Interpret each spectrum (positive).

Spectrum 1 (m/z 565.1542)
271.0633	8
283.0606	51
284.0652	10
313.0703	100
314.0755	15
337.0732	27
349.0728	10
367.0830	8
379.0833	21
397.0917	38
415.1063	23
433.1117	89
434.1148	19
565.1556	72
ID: Tentatively O=c1cc(-c2ccc(O)cc2)oc2c(C3OC(CO)C(O)C(O)C3OC3OC(CO)C(O)C3O)c(O)cc(O)c12 or a related isomer (C26H28O14, [M+H]+). Likely class: Flavonoids. Estimated probability 0.52. RT = 2.3 min.
Peak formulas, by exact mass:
271.0633 C8H15O10+
283.0606 C16H11O5+
313.0703 C17H13O6+
337.0732 C12H17O11+
349.0728 C13H17O11+
379.0833 C14H19O12+
397.0917 C21H17O8+
415.1063 C14H23O14+
433.1117 C21H21O10+
565.1556 C26H29O14+ (precursor)
Candidates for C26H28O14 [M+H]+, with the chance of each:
0.10 Isovitexin 2''-O-arabinoside, O=c1cc(-c2ccc(O)cc2)oc2cc(O)c(C3OC(CO)C(O)C(O)C3OC3OCC(O)C(O)C3O)c(O)c12
0.06 O=c1cc(-c2ccc(O)cc2)oc2c(C3OC(CO)C(O)C(O)C3OC3OCC(O)C(O)C3O)c(O)cc(O)c12
0.04 O=c1cc(-c2ccc(O)cc2)oc2c(C3OC(CO)C(O)C(O)C3OC3OC(CO)C(O)C3O)c(O)cc(O)c12
0.80 not listed

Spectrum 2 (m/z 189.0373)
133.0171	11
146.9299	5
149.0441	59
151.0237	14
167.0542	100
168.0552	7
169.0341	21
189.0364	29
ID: Likely siloxane background ion. Estimated probability 0.95. RT = 2.4 min

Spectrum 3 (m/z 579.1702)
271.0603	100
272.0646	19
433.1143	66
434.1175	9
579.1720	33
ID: Tentatively Isorhoifolin, CC1OC(OCC2OC(Oc3cc(O)c4c(=O)cc(-c5ccc(O)cc5)oc4c3)C(O)C(O)C2O)C(O)C(O)C1O or a related isomer (C27H30O14, [M+H]+). Estimated probability 0.68. RT = 2.7 min.
Peak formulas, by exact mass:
271.0603 C15H11O5+
433.1143 C21H21O10+
579.1720 C27H31O14+ (precursor)
Candidates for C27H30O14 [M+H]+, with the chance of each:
0.68 Isorhoifolin, CC1OC(OCC2OC(Oc3cc(O)c4c(=O)cc(-c5ccc(O)cc5)oc4c3)C(O)C(O)C2O)C(O)C(O)C1O
0.32 not listed

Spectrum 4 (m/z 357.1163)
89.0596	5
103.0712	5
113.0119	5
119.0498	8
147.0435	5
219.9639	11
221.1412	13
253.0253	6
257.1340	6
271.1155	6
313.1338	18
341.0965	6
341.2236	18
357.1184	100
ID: Mass differences fit C3H2O3 to 271.1155. RT = 2.0 min

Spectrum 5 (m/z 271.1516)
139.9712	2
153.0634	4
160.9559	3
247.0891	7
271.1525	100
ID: Ion formula probably C12H24NaO5+. This ion alone may not settle the call. RT = 2.3 min

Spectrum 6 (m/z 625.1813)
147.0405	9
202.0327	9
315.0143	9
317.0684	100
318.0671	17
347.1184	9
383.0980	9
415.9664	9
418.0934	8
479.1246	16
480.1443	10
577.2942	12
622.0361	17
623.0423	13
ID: The ion is C28H33O16+. A better scan would help confirm this. Estimated probability 0.96. RT = 2.7 min.
Peak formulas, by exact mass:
317.0684 C9H17O12+
347.1184 C11H23O12+
383.0980 C17H19O10+

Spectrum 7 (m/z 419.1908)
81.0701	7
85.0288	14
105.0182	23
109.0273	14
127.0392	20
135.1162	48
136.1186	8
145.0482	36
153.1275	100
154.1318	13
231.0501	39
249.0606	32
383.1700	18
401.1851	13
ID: Likely formula C19H30O10 ([M+H]+, ion C19H31O10+). Likely class: Prenol lipids. Estimated probability 0.83. RT = 2.6 min.
Peak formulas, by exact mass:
81.0701 C6H9+
85.0288 C4H5O2+
105.0182 C3H5O4+
109.0273 C6H5O2+
127.0392 C6H7O3+
135.1162 C10H15+
145.0482 C6H9O4+
153.1275 C10H17O+
231.0501 C9H11O7+
249.0606 C9H13O8+
383.1700 C19H27O8+ (loss of 2 H2O)
Candidates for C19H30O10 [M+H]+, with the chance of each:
0.27 CC(C)C1=CC(OC2OC(COC(=O)CC(=O)O)C(O)C(O)C2O)C(C)(O)CC1
0.05 CC(C)C1=C(OC2OC(COC(=O)CC(=O)O)C(O)C(O)C2O)CC(C)(O)CC1
0.68 not listed

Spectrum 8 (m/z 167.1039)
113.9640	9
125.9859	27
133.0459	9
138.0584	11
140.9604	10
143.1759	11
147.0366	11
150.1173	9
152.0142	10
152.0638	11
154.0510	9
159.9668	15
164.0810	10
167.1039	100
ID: Ion formula probably C8H16NaO2+. A better scan would help confirm this. RT = 2.1 min

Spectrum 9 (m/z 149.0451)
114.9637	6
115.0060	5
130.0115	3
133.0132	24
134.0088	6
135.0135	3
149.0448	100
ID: Ion formula probably C5H9O5+. A better scan would help confirm this. Estimated probability 0.87. RT = 2.4 min.
Peak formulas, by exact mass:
133.0132 C4H5O5+ (loss of CH4)
149.0448 C5H9O5+ (precursor)

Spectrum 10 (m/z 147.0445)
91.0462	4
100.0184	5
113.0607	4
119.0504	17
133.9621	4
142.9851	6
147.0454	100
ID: Mass differences fit CO to 119.0504. RT = 2.1 min

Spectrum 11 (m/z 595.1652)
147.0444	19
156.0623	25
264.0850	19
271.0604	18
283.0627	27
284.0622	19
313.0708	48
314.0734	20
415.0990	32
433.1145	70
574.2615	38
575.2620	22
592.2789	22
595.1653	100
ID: The ion is C27H31O15+. RT = 2.2 min

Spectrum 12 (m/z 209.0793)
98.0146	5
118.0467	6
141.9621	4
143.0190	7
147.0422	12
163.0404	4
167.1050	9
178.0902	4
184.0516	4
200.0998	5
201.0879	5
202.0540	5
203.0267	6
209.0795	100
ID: Ion formula probably C9H14NaO4+. This ion alone may not settle the call. RT = 2.5 min

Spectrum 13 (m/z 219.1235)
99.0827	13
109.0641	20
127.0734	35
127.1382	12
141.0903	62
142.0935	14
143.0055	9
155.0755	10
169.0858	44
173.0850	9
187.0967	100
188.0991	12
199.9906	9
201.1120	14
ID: Likely formula C10H18O5 ([M+H]+, ion C10H19O5+). A better scan would help confirm this. Estimated probability 0.91. RT = 2.8 min.
Peak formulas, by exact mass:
109.0641 C7H9O+
141.0903 C8H13O2+ (loss of C2H6O3)
169.0858 C9H13O3+ (loss of CH6O2)
187.0967 C9H15O4+ (loss of CH4O)
201.1120 C10H17O4+ (loss of H2O)

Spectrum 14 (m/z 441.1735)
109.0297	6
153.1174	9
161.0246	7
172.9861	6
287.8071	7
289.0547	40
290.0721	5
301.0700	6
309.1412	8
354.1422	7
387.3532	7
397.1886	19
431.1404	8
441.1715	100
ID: Ion formula probably C19H30NaO10+. A better scan would help confirm this. RT = 2.6 min

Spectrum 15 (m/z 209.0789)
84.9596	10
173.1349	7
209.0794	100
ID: The ion is C9H14NaO4+. This ion alone may not settle the call. RT = 2.6 min

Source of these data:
Organism or sample type: Citrus medica
MS platform: maXis 4G
Material: leaf
Strain: Citron
Extract: ethanol
Title: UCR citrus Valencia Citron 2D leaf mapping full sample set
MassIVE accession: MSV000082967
